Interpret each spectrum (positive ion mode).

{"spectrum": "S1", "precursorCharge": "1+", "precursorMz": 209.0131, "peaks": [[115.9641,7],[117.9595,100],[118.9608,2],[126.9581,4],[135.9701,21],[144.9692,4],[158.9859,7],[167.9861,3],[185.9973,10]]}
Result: Likely inorganic or metal-containing ion. Eluted at 646 s.

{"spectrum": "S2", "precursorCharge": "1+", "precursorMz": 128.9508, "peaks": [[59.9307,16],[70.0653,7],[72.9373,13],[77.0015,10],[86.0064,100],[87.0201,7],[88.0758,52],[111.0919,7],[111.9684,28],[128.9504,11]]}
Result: Not annotated. Eluted at 648 s.

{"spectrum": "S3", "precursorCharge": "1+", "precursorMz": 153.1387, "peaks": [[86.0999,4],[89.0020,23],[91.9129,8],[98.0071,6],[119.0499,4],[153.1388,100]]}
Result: Ion formula probably C9H17N2+. Eluted at 723 s.

{"spectrum": "S4", "precursorCharge": "1+", "precursorMz": 582.5929, "peaks": [[60.9086,4],[188.0220,4],[281.2943,35,"C18H37N2+"],[282.2784,100,"C18H36NO+"],[299.3049,26,"C18H39N2O+"],[403.4751,4],[518.9122,5],[537.5341,7,"C34H69N2O2+ (C2H7N lost)"]]}
Result: [M+NH4]+ of C36H72N2O2; a weak lead is N-[2-(hexadecanoylamino)ethyl]octadecanamide, CCCCCCCCCCCCCCCCCC(=O)NCCNC(=O)CCCCCCCCCCCCCCC or something close to it. Eluted at 779 s.
Chance of each structure for C36H72N2O2 [M+NH4]+: N-[2-(hexadecanoylamino)ethyl]octadecanamide, CCCCCCCCCCCCCCCCCC(=O)NCCNC(=O)CCCCCCCCCCCCCCC: 0.40; none of these: 0.60

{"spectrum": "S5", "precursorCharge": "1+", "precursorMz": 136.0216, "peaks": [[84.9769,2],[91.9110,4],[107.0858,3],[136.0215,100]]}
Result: Ion formula probably C7H6NS+. Eluted at 821 s.

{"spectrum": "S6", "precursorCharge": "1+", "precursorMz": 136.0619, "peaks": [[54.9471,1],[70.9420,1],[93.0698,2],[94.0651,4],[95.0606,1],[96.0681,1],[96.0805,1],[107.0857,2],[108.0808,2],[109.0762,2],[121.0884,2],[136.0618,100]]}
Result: Ion formula C5H6N5+; adduct and structure open. Eluted at 825 s.

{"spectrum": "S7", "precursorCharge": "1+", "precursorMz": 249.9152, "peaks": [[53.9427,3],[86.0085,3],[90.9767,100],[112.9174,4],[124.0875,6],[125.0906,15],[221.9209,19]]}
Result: Likely inorganic or metal-containing ion. Eluted at 831 s.

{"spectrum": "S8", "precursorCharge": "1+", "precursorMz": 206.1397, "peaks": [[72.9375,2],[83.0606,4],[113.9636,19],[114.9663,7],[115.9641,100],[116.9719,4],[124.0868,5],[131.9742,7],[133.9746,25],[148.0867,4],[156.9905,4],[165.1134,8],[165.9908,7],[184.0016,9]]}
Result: Ion formula C10H16N5+; adduct and structure open. This ion alone may not settle the call. Much of the strong signal is not assigned to this ion. Eluted at 831 s.

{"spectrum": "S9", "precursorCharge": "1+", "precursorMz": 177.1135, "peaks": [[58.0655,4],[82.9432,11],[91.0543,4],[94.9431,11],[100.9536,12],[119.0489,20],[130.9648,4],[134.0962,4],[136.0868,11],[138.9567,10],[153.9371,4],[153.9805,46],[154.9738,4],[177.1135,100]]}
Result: Ion formula probably C9H13N4+. This scan alone may not settle the call. Eluted at 831 s.

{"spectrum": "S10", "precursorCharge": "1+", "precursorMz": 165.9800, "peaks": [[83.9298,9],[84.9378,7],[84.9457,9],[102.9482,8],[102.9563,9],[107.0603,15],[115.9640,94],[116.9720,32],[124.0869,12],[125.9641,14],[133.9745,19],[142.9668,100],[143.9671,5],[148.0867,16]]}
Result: Likely inorganic or metal-containing ion. Eluted at 833 s.

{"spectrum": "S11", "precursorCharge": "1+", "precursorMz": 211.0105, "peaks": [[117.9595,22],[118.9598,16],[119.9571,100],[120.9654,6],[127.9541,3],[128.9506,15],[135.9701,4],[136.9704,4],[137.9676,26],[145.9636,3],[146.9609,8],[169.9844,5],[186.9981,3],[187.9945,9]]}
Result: Likely inorganic or metal-containing ion. Eluted at 835 s.

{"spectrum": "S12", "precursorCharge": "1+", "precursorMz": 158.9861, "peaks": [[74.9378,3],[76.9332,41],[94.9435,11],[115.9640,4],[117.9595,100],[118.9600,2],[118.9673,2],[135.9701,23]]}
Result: Likely inorganic or metal-containing ion. Eluted at 837 s.

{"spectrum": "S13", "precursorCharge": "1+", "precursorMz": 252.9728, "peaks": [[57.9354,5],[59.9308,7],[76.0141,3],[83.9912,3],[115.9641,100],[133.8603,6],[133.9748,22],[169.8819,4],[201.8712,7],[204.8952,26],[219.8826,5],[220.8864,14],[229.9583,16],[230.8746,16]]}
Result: Likely inorganic or metal-containing ion. Eluted at 838 s.

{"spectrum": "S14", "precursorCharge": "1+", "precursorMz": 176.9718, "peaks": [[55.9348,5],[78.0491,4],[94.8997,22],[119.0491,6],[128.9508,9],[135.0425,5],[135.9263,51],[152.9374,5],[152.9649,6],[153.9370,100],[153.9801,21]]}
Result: Likely inorganic or metal-containing ion. Eluted at 851 s.

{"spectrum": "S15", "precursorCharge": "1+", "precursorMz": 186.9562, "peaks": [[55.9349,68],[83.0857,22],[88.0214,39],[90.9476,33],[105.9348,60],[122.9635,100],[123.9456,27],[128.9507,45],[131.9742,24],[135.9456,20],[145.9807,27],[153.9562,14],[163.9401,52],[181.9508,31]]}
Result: Likely inorganic or metal-containing ion. Eluted at 858 s.

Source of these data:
Instrument: Q Exactive
Method: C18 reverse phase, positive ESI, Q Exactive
Run type: blank
Title: ABX 3D Mouse Plates 17-21
Keywords: Antibiotics, mouse models
Repository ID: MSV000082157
